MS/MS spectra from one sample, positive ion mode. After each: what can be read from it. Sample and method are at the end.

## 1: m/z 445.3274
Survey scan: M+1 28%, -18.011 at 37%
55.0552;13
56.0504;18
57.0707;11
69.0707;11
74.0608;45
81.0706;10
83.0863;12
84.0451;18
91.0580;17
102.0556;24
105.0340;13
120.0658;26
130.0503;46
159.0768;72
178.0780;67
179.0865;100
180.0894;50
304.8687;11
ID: Formula candidates: C23H45N2O6+ (score 0.72, explains 68%). Top candidate: [M+H]+ of C23H44N2O6. Under C23H45N2O6+: fragment formulas: 179.0865 C14H11+, 159.0768 C6H11N2O3+, 130.0503 C5H8NO3+, 120.0658 C4H10NO3+, 105.0340 C7H5O+, 102.0556 C4H8NO2+, 84.0451 C4H6NO+, 83.0863 C6H11+, 81.0706 C6H9+, 74.0608 C3H8NO+, 69.0707 C5H9+, 57.0707 C4H9+, 56.0504 C3H6N+, 55.0552 C4H7+. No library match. Observed at 674 s. Collision energy 55.

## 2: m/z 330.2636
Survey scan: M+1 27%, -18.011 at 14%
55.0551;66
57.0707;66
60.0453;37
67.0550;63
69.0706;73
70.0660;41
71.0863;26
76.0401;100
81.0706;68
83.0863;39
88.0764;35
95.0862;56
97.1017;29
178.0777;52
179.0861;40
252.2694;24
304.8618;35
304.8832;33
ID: C18H36NO4+; most likely C18H35NO4 as [M+H]+. No structure assigned. Class: Carboxylic acids and derivatives. Observed at 675 s. Collision energy 55.
Peak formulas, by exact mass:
  55.0551 = C4H7+
  57.0707 = C4H9+
  60.0453 = C2H6NO+
  67.0550 = C5H7+
  69.0706 = C5H9+
  70.0660 = C4H8N+
  71.0863 = C5H11+
  76.0401 = C2H6NO2+
  81.0706 = C6H9+
  83.0863 = C6H11+
  88.0764 = C4H10NO+
  95.0862 = C7H11+
  97.1017 = C7H13+
  252.2694 = C17H34N+ (CH2O4 lost)
Candidates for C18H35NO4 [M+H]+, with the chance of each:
  3-hydroxyhexadecanoyl glycine, CCCCCCCCCCCCCC(O)CC(=O)NCC(=O)O (12%)
  O=C(O)CNC(=O)CCCCCCCCCCCCCCCO (in silico) (7%)
  none of these (81%)

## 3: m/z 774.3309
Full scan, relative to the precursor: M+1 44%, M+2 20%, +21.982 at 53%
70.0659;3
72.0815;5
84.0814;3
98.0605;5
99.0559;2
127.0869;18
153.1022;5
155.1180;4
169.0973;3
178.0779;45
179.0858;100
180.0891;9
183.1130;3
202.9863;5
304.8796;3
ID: Small ions: 127.0869 C6H11N2O+, 98.0605 C5H8NO+. Formula: undetermined. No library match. Observed at 675 s. Collision energy 55.

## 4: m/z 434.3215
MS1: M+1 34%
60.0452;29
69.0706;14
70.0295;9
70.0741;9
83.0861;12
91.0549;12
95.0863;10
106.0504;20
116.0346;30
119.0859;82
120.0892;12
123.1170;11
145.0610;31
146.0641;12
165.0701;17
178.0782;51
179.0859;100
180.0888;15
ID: Small ions: 145.0610 C5H9N2O3+, 123.1170 C9H15+, 119.0859 C9H11+, 116.0346 C4H6NO3+, 106.0504 C3H8NO3+, 95.0863 C7H11+, 91.0549 C7H7+, 83.0861 C6H11+, 70.0295 C3H4NO+, 69.0706 C5H9+. Formula: undetermined. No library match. Observed at 675 s. Collision energy 55.

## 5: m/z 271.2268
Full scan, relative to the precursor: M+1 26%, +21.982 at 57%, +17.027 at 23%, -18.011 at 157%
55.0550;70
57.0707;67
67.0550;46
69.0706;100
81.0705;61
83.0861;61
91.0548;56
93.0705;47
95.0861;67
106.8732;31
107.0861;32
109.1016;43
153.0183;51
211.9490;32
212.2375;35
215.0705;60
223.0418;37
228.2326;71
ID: Best ion formula, uncertain: C16H31O3+. Observed at 677 s. Collision energy 55.
Peak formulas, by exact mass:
  55.0550 = C4H7+
  57.0707 = C4H9+
  67.0550 = C5H7+
  69.0706 = C5H9+
  81.0705 = C6H9+
  83.0861 = C6H11+
  91.0548 = C7H7+
  93.0705 = C7H9+
  95.0861 = C7H11+
  107.0861 = C8H11+
  109.1016 = C8H13+
Candidates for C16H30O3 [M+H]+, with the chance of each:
  Malyngolide, CCCCCCCCCC1(CO)CCC(C)C(=O)O1 (5%)
  none of these (95%)

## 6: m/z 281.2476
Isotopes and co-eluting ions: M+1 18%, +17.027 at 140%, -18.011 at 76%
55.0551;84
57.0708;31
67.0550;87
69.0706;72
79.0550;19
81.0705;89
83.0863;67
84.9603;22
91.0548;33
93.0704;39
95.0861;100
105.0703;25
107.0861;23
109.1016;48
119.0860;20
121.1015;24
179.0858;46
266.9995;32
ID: Ion formula C18H33O2+; adduct and structure open. Observed at 677 s. Collision energy 55.
Peak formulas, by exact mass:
  55.0551 = C4H7+
  57.0708 = C4H9+
  67.0550 = C5H7+
  69.0706 = C5H9+
  79.0550 = C6H7+
  81.0705 = C6H9+
  83.0863 = C6H11+
  91.0548 = C7H7+
  93.0704 = C7H9+
  95.0861 = C7H11+
  105.0703 = C8H9+
  107.0861 = C8H11+
  109.1016 = C8H13+
  119.0860 = C9H11+
  121.1015 = C9H13+

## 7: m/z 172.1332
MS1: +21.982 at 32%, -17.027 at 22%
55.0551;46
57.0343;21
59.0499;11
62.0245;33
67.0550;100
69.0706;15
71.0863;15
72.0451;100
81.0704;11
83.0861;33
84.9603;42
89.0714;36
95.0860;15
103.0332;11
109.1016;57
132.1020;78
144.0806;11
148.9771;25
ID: C9H18NO2+; most likely C9H17NO2 as [M+H]+. No structure assigned. Observed at 679 s. Collision energy 55.
Peak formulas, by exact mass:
  55.0551 = C4H7+
  57.0343 = C3H5O+
  59.0499 = C3H7O+
  62.0245 = CH4NO2+
  67.0550 = C5H7+
  69.0706 = C5H9+
  71.0863 = C5H11+
  72.0451 = C3H6NO+
  81.0704 = C6H9+ (C3H9NO2 lost)
  83.0861 = C6H11+ (C3H7NO2 lost)
  95.0860 = C7H11+ (C2H7NO2 lost)
  109.1016 = C8H13+ (CH5NO2 lost)
  132.1020 = C6H14NO2+ (C3H4 lost)

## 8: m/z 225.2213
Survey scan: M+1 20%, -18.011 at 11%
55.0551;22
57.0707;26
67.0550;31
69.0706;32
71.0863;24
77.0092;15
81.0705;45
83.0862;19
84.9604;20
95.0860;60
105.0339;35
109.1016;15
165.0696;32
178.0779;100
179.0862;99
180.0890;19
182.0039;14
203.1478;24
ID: Best ion formula, uncertain: C15H29O+. Observed at 680 s. Collision energy 55.

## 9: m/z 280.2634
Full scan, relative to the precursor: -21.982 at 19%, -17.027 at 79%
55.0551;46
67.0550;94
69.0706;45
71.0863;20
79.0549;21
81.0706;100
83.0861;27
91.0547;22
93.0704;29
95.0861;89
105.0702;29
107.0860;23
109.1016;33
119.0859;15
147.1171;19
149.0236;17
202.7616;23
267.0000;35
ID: Best ion formula, uncertain: C18H34NO+. Observed at 681 s. Collision energy 55.
Peak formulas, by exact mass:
  55.0551 = C4H7+
  67.0550 = C5H7+
  69.0706 = C5H9+
  71.0863 = C5H11+
  79.0549 = C6H7+
  81.0706 = C6H9+
  83.0861 = C6H11+
  91.0547 = C7H7+
  93.0704 = C7H9+
  95.0861 = C7H11+
  105.0702 = C8H9+
  107.0860 = C8H11+
  109.1016 = C8H13+
  119.0859 = C9H11+
  147.1171 = C11H15+

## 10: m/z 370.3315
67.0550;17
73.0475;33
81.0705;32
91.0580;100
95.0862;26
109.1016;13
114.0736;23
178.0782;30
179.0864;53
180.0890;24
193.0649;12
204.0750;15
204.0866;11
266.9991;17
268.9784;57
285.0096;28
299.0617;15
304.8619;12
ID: Best ion formula, uncertain: C22H44NO3+. This scan alone may not settle the call. Some main peaks are unassigned, so the spectrum may be mixed. The spectrum may be mixed. Observed at 681 s. Collision energy 55.

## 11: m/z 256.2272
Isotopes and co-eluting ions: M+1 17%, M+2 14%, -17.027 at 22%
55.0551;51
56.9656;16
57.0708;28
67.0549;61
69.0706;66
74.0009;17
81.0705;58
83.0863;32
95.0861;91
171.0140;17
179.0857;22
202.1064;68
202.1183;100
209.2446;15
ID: Ion formula C15H30NO2+; adduct and structure open. Observed at 682 s. Collision energy 55.
Peak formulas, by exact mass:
  55.0551 = C4H7+
  57.0708 = C4H9+
  67.0549 = C5H7+
  69.0706 = C5H9+
  81.0705 = C6H9+
  83.0863 = C6H11+
  95.0861 = C7H11+

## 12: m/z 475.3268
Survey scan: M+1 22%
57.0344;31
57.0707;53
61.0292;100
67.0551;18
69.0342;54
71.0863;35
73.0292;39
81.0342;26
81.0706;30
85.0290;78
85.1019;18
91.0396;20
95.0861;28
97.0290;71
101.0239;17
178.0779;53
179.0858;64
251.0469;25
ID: Small ions: 101.0239 C4H5O3+, 97.0290 C5H5O2+, 95.0861 C7H11+, 91.0396 C3H7O3+, 85.1019 C6H13+, 85.0290 C4H5O2+, 81.0706 C6H9+, 81.0342 C5H5O+, 73.0292 C3H5O2+, 69.0342 C4H5O+. Formula: undetermined. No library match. Observed at 683 s. Collision energy 55.

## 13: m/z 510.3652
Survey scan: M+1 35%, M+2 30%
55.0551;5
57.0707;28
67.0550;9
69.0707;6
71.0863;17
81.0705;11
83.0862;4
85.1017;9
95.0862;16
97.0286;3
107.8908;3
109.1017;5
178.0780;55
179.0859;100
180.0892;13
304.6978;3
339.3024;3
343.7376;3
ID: Small ions: 95.0862 C7H11+, 85.1017 C6H13+, 81.0705 C6H9+, 71.0863 C5H11+, 69.0707 C5H9+, 67.0550 C5H7+. Formula: undetermined. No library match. Observed at 683 s. Collision energy 55.

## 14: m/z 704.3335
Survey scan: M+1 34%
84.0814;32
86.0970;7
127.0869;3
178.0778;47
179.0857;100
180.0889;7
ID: Best ion formula, uncertain: C42H46N3O7+. Observed at 683 s. Collision energy 55.
Peak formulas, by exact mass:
  84.0814 = C5H10N+
  86.0970 = C5H12N+
  178.0778 = C14H10+•
  179.0857 = C14H11+

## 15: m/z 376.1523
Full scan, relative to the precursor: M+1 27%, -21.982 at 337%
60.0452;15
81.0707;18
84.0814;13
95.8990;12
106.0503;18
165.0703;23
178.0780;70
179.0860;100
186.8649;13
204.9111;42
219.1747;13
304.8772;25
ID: Best ion formula, uncertain: C21H23NNaO4+. This ion alone may not settle the call. Observed at 685 s. Collision energy 55.
Peak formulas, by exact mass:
  60.0452 = C2H6NO+
  81.0707 = C6H9+
  84.0814 = C5H10N+
  106.0503 = C3H8NO3+
  165.0703 = C13H9+
  178.0780 = C14H10+•
  179.0860 = C14H11+

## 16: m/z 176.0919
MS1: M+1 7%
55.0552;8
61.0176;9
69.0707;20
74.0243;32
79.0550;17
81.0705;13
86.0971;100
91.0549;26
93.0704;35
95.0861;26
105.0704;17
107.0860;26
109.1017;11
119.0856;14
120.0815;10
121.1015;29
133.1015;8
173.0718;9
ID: C7H14NO4+; most likely C7H13NO4 as [M+H]+. No structure assigned. Observed at 685 s. Collision energy 55.

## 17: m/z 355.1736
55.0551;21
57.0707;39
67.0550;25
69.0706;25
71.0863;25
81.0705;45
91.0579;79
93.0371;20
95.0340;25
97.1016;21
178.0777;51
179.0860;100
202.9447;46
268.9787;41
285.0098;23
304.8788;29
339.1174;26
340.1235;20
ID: Small ions: 97.1016 C7H13+, 81.0705 C6H9+, 71.0863 C5H11+, 69.0706 C5H9+. Formula: undetermined. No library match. The spectrum may be mixed. Observed at 689 s. Collision energy 55.

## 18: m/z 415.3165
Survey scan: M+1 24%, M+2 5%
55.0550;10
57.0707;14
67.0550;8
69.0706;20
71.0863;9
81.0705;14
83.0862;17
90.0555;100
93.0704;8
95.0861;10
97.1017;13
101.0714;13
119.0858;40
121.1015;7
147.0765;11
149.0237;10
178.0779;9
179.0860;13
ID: Formula candidates: C22H43N2O5+ (score 0.76, explains 82%). Top candidate: [M+H]+ of C22H42N2O5. Under C22H43N2O5+: assigned ions: 179.0860 C14H11+, 149.0237 C8H5O3+, 147.0765 C5H11N2O3+, 121.1015 C9H13+, 119.0858 C9H11+, 101.0714 C4H9N2O+, 97.1017 C7H13+, 95.0861 C7H11+, 93.0704 C7H9+, 90.0555 C3H8NO2+, 83.0862 C6H11+, 81.0705 C6H9+, 71.0863 C5H11+, 69.0706 C5H9+, 67.0550 C5H7+, 57.0707 C4H9+, 55.0550 C4H7+. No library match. Observed at 691 s. Collision energy 55.

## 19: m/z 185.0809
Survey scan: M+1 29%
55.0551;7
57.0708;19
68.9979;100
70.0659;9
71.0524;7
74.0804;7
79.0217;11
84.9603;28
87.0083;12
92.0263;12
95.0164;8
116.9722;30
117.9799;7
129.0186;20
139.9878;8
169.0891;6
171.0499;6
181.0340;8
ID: Precursor loses C4H8 to 129.0186. Small ions: 129.0186 C5H5O4+, 87.0083 C3H3O3+. Formula: undetermined. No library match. Observed at 691 s. Collision energy 55.

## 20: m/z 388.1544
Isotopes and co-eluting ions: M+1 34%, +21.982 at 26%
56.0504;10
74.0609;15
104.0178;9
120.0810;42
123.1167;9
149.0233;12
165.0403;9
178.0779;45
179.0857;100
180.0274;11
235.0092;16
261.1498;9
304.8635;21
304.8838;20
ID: Best ion formula, uncertain: C24H22NO4+. Observed at 692 s. Collision energy 55.
Peak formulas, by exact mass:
  56.0504 = C3H6N+
  74.0609 = C3H8NO+
  120.0810 = C8H10N+
  149.0233 = C8H5O3+
  178.0779 = C14H10+•
  179.0857 = C14H11+
Candidates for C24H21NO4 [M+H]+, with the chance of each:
  Fmoc-phenylalanine, O=C(NC(Cc1ccccc1)C(=O)O)OCC1c2ccccc2-c2ccccc21 (30%)
  CN(C(=O)OCC1c2ccccc2-c2ccccc21)C(C(=O)O)c1ccccc1 (7%)
  O=C(NCC(C(=O)O)c1ccccc1)OCC1c2ccccc2-c2ccccc21 (3%)
  none of these (60%)

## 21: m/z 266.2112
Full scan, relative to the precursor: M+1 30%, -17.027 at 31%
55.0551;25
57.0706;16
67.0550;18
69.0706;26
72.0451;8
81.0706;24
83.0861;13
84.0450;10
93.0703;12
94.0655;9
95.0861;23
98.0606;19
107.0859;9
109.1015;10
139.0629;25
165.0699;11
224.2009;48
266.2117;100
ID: Best ion formula, uncertain: C16H28NO2+. Observed at 693 s. Collision energy 55.
Peak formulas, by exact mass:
  55.0551 = C4H7+
  57.0706 = C4H9+
  67.0550 = C5H7+
  69.0706 = C5H9+
  72.0451 = C3H6NO+
  81.0706 = C6H9+
  83.0861 = C6H11+
  84.0450 = C4H6NO+
  93.0703 = C7H9+
  94.0655 = C6H8N+
  95.0861 = C7H11+
  98.0606 = C5H8NO+
  107.0859 = C8H11+
  109.1015 = C8H13+
  139.0629 = C7H9NO2+•
  266.2117 = C16H28NO2+ precursor

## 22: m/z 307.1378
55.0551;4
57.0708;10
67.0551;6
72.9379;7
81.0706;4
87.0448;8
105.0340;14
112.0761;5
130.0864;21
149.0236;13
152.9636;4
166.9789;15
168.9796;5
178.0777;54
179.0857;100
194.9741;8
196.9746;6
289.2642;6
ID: Small ions: 149.0236 C8H5O3+, 130.0864 C6H12NO2+, 87.0448 C4H7O2+. Formula: undetermined. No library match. The spectrum may be mixed. Observed at 694 s. Collision energy 55.

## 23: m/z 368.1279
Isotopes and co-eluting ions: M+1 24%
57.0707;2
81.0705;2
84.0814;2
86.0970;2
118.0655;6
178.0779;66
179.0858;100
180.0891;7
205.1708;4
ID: Best ion formula, uncertain: C24H18NO3+. Observed at 694 s. Collision energy 55.
Peak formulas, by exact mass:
  118.0655 = C8H8N+
  178.0779 = C14H10+•
  179.0858 = C14H11+

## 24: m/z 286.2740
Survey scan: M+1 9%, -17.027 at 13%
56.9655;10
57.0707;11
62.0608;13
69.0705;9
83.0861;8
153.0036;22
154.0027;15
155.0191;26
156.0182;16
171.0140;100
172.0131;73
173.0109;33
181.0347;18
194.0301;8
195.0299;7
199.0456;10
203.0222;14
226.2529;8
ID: Best ion formula, uncertain: C17H36NO2+. Some main peaks are unassigned, so the spectrum may be mixed. Observed at 695 s. Collision energy 55.

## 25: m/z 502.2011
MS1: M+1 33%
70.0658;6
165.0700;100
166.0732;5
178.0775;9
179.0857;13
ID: Small ions: 70.0658 C4H8N+. Formula candidates: C25H32N3O6S+ (score 0.38, explains 67%). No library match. Observed at 695 s. Collision energy 55.

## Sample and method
Sample origin: Bacteroides fragilis
Acquired on: Thermo Q-Exactive HF
Study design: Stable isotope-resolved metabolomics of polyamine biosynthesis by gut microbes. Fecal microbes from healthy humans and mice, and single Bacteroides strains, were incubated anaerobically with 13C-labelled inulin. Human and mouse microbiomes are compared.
Time: 24 h
Treatment: 13C-labelled inulin tracer
Material: microbial cells
Method: Fmoc-derivatization-LC-HRMS
Strain: ATCC 25285
Dataset: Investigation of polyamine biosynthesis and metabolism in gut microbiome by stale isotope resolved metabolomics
